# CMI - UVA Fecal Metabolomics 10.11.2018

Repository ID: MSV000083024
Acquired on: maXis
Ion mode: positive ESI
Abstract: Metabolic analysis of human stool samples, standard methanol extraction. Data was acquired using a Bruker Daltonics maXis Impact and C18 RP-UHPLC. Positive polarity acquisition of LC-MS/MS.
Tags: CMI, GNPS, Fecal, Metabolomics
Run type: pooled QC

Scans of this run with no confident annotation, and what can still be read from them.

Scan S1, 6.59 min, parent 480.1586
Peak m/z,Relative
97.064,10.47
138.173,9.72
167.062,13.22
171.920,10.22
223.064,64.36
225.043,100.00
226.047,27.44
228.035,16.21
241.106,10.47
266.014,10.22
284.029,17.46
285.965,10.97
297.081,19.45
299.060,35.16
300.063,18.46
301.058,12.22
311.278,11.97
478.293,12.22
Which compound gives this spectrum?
Ion formula probably C23H25F3N3O3S+. This ion alone may not settle the call. (p = 0.59).
Annotated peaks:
  297.081 C20H10FN2+
  301.058 C16H8F3N2O+

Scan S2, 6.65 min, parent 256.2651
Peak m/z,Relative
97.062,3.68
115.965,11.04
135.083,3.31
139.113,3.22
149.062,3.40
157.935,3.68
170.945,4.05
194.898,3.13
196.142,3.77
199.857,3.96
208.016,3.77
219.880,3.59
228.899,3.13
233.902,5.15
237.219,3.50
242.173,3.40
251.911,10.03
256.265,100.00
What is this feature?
Ion formula probably C16H34NO+. A better scan would help confirm this.

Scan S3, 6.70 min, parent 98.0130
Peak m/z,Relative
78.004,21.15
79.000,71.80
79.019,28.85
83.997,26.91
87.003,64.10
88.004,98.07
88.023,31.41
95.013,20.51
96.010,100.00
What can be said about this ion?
No formula scored well. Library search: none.

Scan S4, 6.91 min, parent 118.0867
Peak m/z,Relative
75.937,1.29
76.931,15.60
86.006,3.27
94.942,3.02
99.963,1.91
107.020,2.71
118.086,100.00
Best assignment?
Composition C5H12NO2+; not identified further.

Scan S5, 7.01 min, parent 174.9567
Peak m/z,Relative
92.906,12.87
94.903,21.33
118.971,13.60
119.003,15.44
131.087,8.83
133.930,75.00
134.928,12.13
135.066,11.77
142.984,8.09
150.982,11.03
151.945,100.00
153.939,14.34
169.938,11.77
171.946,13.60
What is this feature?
Reads as inorganic or metal-containing ion. A better scan would help confirm this. (p = 0.75)

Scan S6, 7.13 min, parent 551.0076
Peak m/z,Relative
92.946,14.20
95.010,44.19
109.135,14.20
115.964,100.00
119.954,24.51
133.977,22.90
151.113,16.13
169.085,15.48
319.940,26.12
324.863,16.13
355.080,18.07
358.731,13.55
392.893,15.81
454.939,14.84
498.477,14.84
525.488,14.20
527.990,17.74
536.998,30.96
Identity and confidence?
No formula scored well. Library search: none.

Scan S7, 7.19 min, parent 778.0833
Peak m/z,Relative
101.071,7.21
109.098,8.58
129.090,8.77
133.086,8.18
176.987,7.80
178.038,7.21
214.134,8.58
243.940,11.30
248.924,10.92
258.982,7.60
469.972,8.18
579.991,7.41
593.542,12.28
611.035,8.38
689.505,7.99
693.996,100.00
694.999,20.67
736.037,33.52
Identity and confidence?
Neutral losses: C3H6 to 736.037. No formula scored well. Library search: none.

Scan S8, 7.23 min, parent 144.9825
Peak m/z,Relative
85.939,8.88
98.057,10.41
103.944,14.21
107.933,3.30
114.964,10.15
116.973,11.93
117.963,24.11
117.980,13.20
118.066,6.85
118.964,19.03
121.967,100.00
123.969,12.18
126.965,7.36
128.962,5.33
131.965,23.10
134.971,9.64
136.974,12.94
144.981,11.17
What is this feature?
Reads as inorganic or metal-containing ion. (p = 0.80)

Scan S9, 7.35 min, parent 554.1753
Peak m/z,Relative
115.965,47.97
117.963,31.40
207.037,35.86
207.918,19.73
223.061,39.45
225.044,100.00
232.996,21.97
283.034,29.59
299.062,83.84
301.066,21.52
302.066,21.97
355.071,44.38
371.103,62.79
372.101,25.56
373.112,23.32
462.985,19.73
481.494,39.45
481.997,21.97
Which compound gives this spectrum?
Reads as siloxane background ion. A better scan would help confirm this. (p = 0.93)

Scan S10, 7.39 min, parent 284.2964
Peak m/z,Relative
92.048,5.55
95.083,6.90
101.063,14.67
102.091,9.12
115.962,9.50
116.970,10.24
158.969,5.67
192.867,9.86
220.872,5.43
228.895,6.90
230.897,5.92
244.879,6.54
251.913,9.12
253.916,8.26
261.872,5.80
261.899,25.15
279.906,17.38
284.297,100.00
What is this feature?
Ion formula probably C18H38NO+.

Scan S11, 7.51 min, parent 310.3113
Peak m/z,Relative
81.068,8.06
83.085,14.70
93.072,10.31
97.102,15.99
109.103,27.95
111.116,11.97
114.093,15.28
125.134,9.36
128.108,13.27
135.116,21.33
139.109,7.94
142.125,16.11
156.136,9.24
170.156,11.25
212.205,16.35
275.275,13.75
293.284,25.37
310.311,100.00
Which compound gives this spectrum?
Tentatively the lipid FA 20:1 amide (C20H39NO, [M+H]+). (p = 0.57).
Annotated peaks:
  83.085 C6H11+
  97.102 C7H13+
  109.103 C8H13+
  111.116 C8H15+
  114.093 C6H12NO+
  125.134 C9H17+
  128.108 C7H14NO+
  135.116 C10H15+
  275.275 C20H35+ (loss of H2O + NH3)
  293.284 C20H37O+ (loss of NH3)
  310.311 C20H40NO+ precursor

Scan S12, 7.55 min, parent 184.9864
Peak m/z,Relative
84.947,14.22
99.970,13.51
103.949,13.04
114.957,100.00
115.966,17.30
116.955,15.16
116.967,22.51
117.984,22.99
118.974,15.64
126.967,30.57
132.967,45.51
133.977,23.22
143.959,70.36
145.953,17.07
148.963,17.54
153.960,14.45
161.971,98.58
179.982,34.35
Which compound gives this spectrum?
Reads as inorganic or metal-containing ion. (p = 0.80)

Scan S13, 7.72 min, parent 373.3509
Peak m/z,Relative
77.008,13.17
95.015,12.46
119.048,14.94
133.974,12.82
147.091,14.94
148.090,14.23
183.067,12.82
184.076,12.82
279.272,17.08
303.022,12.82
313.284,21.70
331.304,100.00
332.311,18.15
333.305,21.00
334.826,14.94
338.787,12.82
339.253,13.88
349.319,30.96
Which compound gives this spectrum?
Neutral losses: C3H6 to 331.304. No formula scored well. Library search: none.

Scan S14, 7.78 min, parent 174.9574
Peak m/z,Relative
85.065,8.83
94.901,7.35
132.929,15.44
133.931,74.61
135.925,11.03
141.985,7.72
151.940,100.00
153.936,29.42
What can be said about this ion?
Reads as inorganic or metal-containing ion. (p = 0.80)

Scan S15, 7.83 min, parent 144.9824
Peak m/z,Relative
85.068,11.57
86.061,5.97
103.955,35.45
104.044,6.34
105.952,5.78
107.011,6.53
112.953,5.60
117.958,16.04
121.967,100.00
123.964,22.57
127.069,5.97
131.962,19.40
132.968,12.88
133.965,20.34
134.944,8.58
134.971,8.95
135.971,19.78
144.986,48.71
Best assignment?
Reads as inorganic or metal-containing ion. (p = 0.80)

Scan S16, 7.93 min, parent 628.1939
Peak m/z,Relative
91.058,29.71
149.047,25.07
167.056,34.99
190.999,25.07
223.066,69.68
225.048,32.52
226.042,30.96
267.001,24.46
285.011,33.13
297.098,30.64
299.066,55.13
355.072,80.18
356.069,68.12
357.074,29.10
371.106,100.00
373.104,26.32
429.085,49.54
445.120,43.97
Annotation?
Ion formula probably C27H34NO16+. A better scan would help confirm this. (p = 0.74).
Annotated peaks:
  167.056 C5H11O6+
  267.001 C7H7O11+
  285.011 C7H9O12+
  297.098 C14H17O7+
  355.072 C8H19O15+
  356.069 C7H18NO15+
  373.104 C15H19NO10+•
  445.120 C15H25O15+

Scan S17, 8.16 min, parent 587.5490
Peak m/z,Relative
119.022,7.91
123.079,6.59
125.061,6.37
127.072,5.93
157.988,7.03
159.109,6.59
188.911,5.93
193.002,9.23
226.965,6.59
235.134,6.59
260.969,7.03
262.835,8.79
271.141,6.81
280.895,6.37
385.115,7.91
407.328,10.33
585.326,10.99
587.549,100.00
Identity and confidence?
Ion formula probably C36H72N2NaO2+. This ion alone may not settle the call.

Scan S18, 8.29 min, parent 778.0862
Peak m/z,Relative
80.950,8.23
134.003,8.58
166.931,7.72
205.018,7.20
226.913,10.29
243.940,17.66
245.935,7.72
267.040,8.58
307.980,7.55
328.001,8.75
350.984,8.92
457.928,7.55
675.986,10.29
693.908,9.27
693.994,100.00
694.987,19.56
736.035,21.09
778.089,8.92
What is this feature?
Neutral losses: C3H6 to 736.035. No formula scored well. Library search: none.

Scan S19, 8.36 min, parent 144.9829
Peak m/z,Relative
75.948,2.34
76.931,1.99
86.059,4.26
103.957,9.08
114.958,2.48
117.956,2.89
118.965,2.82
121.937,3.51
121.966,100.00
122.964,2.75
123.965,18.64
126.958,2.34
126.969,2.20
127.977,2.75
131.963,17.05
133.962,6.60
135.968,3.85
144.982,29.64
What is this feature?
Reads as inorganic or metal-containing ion. (p = 0.80)

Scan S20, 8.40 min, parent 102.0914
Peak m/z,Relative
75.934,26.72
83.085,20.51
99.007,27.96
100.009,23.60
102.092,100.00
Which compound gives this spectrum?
Ion formula probably C5H12NO+.

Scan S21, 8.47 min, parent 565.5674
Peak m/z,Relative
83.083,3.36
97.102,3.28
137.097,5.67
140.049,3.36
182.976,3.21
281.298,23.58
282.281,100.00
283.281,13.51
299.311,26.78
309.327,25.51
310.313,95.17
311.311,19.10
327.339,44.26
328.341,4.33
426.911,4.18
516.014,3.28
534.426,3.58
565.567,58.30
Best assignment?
[M+H]+ of C36H72N2O2; probably N-[2-(hexadecanoylamino)ethyl]octadecanamide, CCCCCCCCCCCCCCCCCC(=O)NCCNC(=O)CCCCCCCCCCCCCCC or a near isomer. (p = 0.72).
Annotated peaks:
  137.097 C9H13O+
  282.281 C18H36NO+
  309.327 C20H41N2+
  310.313 C20H40NO+
  327.339 C20H43N2O+
  565.567 C36H73N2O2+ precursor
Possible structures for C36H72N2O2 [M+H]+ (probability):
  N-[2-(hexadecanoylamino)ethyl]octadecanamide, CCCCCCCCCCCCCCCCCC(=O)NCCNC(=O)CCCCCCCCCCCCCCC: 0.72
  not listed: 0.28

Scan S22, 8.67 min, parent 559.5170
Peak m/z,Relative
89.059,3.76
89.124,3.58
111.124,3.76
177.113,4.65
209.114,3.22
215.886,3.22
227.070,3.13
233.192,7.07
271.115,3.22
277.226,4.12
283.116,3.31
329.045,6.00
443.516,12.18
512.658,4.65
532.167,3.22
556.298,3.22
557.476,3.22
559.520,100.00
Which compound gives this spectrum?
Ion formula probably C34H68N2NaO2+. This ion alone may not settle the call.

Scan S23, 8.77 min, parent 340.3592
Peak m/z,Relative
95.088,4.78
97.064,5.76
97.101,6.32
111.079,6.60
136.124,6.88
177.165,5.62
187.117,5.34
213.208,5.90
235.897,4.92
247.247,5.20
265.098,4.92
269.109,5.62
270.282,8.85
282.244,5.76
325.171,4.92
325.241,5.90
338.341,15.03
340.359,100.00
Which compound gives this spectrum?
Ion formula probably C22H46NO+. A better scan would help confirm this.

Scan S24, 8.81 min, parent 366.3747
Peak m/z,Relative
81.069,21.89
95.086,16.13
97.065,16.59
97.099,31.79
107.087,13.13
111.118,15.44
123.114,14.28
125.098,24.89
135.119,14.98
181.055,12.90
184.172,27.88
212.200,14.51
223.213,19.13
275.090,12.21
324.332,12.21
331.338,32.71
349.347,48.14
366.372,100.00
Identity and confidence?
Likely the lipid FA 24:1 amide (C24H47NO, [M+H]+).

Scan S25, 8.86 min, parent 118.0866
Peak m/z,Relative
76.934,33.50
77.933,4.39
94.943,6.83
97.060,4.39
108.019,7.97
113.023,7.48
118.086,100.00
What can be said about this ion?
Reads as inorganic or metal-containing ion. (p = 0.80)
